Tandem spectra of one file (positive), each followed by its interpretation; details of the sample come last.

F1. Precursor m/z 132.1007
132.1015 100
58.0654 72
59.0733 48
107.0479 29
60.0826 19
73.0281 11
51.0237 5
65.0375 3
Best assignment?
Ion C6H14NO2+, likely [M+H]+ of C6H13NO2; structure open. Retention time: 7 s.
Fragment ions: m/z 51.0237 C4H3+ | m/z 58.0654 C3H8N+ | m/z 65.0375 C5H5+ | m/z 73.0281 C3H5O2+ | m/z 132.1015 C6H14NO2+ (precursor)
Chance of each structure for C6H13NO2 [M+H]+: 56% Beta-alanine betaine, C[N+](C)(C)CCC(=O)[O-] | 44% other

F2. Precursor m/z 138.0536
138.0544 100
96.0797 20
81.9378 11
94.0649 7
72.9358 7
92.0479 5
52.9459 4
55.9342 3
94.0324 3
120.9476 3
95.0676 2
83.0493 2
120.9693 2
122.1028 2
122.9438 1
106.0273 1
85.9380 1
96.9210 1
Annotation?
Best ion formula, uncertain: C7H8NO2+. Retention time: 8 s.

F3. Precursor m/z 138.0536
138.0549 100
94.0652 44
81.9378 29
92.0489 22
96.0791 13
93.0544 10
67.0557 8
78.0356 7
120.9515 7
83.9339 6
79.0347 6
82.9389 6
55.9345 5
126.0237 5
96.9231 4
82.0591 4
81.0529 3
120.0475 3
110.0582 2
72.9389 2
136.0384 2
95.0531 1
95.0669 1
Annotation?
The ion is C7H8NO2+. This scan alone may not settle the call. Retention time: 8 s.

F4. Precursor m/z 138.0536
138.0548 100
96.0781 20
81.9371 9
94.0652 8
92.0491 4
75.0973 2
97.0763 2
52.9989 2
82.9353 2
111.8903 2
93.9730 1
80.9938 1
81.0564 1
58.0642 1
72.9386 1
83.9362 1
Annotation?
The ion is C7H8NO2+. This scan alone may not settle the call. Retention time: 10 s.

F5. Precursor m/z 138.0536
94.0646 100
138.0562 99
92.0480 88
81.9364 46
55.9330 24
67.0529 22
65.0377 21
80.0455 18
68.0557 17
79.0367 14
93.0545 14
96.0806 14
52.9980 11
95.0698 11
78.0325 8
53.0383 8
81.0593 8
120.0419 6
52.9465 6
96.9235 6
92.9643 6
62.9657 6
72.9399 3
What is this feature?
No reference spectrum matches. No confident formula. Mass differences fit CO2 to 94.0646, CH2O2 to 92.0480. Fragments with one fitting formula: 93.0545 C3H9O3+. Retention time: 10 s.

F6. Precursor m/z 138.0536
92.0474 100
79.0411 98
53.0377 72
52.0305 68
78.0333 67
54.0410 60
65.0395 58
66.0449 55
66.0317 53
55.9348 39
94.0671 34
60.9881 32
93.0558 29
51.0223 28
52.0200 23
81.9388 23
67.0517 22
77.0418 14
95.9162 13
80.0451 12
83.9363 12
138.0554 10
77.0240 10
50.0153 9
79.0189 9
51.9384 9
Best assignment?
The ion is C7H8NO2+. Class: Pyridines and derivatives. Retention time: 10 s.
Fragment ions: m/z 51.0223 C4H3+ | m/z 53.0377 C4H5+ | m/z 65.0395 C5H5+ | m/z 78.0333 C5H4N+ | m/z 79.0189 C5H3O+ | m/z 138.0554 C7H8NO2+ (precursor)

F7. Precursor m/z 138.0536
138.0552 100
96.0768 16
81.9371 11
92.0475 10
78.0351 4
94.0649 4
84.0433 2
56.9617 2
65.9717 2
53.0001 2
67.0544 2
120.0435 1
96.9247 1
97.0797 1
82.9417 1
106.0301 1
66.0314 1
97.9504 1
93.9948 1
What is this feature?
The ion is C7H8NO2+. This scan alone may not settle the call. Retention time: 12 s.

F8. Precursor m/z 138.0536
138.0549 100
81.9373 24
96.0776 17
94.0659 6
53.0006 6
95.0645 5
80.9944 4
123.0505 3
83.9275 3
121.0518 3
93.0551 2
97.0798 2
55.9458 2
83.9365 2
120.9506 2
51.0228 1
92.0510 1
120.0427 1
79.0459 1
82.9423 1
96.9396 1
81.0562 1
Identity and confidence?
Best ion formula, uncertain: C7H8NO2+. Retention time: 16 s.

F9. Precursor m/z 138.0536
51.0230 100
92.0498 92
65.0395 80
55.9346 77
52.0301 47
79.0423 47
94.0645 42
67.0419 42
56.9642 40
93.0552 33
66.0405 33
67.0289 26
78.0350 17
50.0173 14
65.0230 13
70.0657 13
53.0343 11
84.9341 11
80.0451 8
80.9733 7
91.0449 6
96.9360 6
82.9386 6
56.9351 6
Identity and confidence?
Tentatively Trigonelline, C[n+]1cccc(C(=O)[O-])c1 (C7H8NO2, [M]+). This scan alone may not settle the call. Retention time: 18 s.
Fragment ions: m/z 51.0230 C4H3+ | m/z 65.0395 C5H5+ | m/z 78.0350 C5H4N+ | m/z 92.0498 C6H6N+ | m/z 94.0645 C6H8N+
Chance of each structure: 54% Trigonelline, C[n+]1cccc(C(=O)[O-])c1 as [M]+ | 7% Homarine, C[n+]1ccccc1C(=O)[O-] as [M+H]+ | 39% other

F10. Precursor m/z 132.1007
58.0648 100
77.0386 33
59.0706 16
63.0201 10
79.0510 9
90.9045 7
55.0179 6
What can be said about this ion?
The ion is C6H14NO2+. This scan alone may not settle the call. Retention time: 19 s.
Fragment ions: m/z 55.0179 C3H3O+ | m/z 58.0648 C3H8N+

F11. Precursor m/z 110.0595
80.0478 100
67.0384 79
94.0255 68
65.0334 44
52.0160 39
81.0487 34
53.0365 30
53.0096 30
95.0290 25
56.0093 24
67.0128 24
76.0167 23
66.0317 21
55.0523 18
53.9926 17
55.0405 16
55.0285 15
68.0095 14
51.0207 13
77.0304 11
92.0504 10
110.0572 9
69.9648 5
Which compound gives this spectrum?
Ion C6H8NO+, likely [M+H]+ of C6H7NO; structure open. Much of the strong signal is not assigned to this ion. Retention time: 23 s.

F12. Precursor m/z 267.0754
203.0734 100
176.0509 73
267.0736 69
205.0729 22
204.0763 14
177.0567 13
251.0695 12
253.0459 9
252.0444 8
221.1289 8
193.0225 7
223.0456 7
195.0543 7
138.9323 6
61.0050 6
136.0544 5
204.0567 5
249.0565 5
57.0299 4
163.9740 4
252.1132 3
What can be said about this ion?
Best ion formula, uncertain: C10H16N2NaO3S+. This scan alone may not settle the call. Retention time: 24 s.
Fragment ions: m/z 195.0543 C7H12N2NaOS+ | m/z 203.0734 C9H15O3S+ | m/z 267.0736 C10H16N2NaO3S+ (precursor)
Chance of each structure for C10H16N2O3S [M+Na]+: 26% Cyclo(L-Pro-OMet), C[S+]([O-])CCC1NC(=O)C2CCCN2C1=O | 74% other

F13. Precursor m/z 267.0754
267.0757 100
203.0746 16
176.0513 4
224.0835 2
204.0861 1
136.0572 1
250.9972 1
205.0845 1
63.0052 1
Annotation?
Best ion formula, uncertain: C10H16N2NaO3S+. Retention time: 26 s.
Fragment ions: m/z 203.0746 C9H15O3S+ | m/z 205.0845 C10H14NaO3+ | m/z 267.0757 C10H16N2NaO3S+ (precursor)
Chance of each structure for C10H16N2O3S [M+Na]+: 41% Cyclo(L-Pro-OMet), C[S+]([O-])CCC1NC(=O)C2CCCN2C1=O | 59% other

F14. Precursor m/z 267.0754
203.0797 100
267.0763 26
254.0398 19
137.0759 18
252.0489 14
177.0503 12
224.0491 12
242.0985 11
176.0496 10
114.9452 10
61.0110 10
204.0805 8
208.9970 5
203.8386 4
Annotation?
Best ion formula, uncertain: C10H16N2NaO3S+. This scan alone may not settle the call. Retention time: 26 s.
Fragment ions: m/z 61.0110 C2H5S+ | m/z 114.9452 CNaO3S+ | m/z 176.0496 C8H11NNaS+ | m/z 177.0503 C8H10NaO3+ | m/z 208.9970 C6H6N2NaO3S+ | m/z 267.0763 C10H16N2NaO3S+ (precursor)
Chance of each structure for C10H16N2O3S [M+Na]+: 26% Cyclo(L-Pro-OMet), C[S+]([O-])CCC1NC(=O)C2CCCN2C1=O | 74% other

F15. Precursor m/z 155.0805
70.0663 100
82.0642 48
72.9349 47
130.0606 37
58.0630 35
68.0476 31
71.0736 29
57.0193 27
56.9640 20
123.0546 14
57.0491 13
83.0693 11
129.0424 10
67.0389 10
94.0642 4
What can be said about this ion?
Ion C7H11N2O2+, likely [M+H]+ of C7H10N2O2; structure open. Retention time: 27 s.
Fragment ions: m/z 70.0663 C4H8N+ | m/z 82.0642 C5H8N+ | m/z 94.0642 C6H8N+ | m/z 123.0546 C6H7N2O+
Chance of each structure for C7H10N2O2 [M+H]+: 34% Cyclo-prolylglycine, O=C1NCC(=O)N2CCCC12 | 6% 1,4,5,6,7,8-hexahydro-[1,2]oxazolo[4,3-c]azepin-3-one, O=c1o[nH]c2c1CNCCC2 | 3% CN1CC2OC2C=C1C=NO (in silico) | 57% other

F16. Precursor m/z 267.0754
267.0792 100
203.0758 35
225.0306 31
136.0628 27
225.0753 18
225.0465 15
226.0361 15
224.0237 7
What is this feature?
Best ion formula, uncertain: C10H16N2NaO3S+. This scan alone may not settle the call. Retention time: 27 s.
Fragment ions: m/z 225.0306 C7H10N2NaO3S+ | m/z 267.0792 C10H16N2NaO3S+ (precursor)
Chance of each structure for C10H16N2O3S [M+Na]+: 26% Cyclo(L-Pro-OMet), C[S+]([O-])CCC1NC(=O)C2CCCN2C1=O | 74% other

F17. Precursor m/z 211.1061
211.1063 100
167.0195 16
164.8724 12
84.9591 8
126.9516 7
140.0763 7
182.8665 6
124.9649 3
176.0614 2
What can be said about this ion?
Best ion formula, uncertain: C10H15N2O3+. This scan alone may not settle the call. Retention time: 27 s.

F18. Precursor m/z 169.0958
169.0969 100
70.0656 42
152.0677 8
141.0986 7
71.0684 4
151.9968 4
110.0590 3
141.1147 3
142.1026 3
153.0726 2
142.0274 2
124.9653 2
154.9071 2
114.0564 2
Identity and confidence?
Ion C8H13N2O2+, likely [M+H]+ of C8H12N2O2; structure open. Retention time: 29 s.
Fragment ions: m/z 70.0656 C4H8N+ | m/z 110.0590 C6H8NO+ | m/z 169.0969 C8H13N2O2+ (precursor)

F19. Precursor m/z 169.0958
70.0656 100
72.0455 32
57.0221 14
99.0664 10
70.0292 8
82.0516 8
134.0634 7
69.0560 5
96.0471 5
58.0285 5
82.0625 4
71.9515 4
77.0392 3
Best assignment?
Best ion formula, uncertain: C8H13N2O2+. Retention time: 29 s.
Fragment ions: m/z 58.0285 C2H4NO+ | m/z 70.0292 C3H4NO+ | m/z 70.0656 C4H8N+ | m/z 72.0455 C3H6NO+
Chance of each structure for C8H12N2O2 [M+H]+: 45% Cyclo(-Ala-Pro), CC1N=C(O)C2CCCN2C1=O | 55% other

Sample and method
Sample origin: Antarctic bacteria
Acquired on: Agilent QTOF
Sample: treatment: sodium nitroprusside (SNP); medium: YEME
Project: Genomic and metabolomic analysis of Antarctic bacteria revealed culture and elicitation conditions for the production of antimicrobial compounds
Keywords: Metabolome, Antarctic, Bacteria
MassIVE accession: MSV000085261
